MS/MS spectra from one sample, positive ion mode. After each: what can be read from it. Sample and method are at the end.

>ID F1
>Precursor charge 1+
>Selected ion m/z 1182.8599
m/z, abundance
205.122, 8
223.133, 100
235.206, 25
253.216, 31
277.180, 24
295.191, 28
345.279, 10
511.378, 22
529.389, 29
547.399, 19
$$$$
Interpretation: Likely formula C33H58O8 ([2M+NH4]+, ion C66H120NO16+). Another ion of the same compound would help confirm this. Retention 7.2 min.
Peaks: 205.122 = C13H17O2+ | 223.133 = C13H19O3+ | 235.206 = C16H27O+ | 253.216 = C16H29O2+ | 277.180 = C17H25O3+ | 295.191 = C17H27O4+ | 345.279 = C23H37O2+ | 511.378 = C33H51O4+

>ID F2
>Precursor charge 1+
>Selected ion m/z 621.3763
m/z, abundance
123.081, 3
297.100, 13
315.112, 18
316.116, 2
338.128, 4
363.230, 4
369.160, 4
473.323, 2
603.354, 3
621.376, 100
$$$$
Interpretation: Ion formula probably C33H58KO8+. Another ion of the same compound would help confirm this. Retention 7.2 min.

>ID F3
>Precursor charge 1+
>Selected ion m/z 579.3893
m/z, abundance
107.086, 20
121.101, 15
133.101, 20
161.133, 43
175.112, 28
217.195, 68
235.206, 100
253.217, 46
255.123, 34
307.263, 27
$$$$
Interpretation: Ion formula probably C33H55O8+. Retention 7.2 min.
Peaks: 107.086 = C8H11+ | 121.101 = C9H13+ | 133.101 = C10H13+ | 161.133 = C12H17+ | 175.112 = C12H15O+ | 217.195 = C16H25+ | 235.206 = C16H27O+ | 253.217 = C16H29O2+ | 255.123 = C13H19O5+ | 307.263 = C20H35O2+

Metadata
Species: Variovorax sp. YR750
Mass spectrometer: Q Exactive
Preparation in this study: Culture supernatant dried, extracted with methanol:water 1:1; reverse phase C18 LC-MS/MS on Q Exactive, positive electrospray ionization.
Extract: methanol-water (1:1)
Method: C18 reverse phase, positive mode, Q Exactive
Strain: Variovorax sp. YR750
Medium: R2A
Material: culture supernatant
Data set: Populus trees 153 microbial isolates
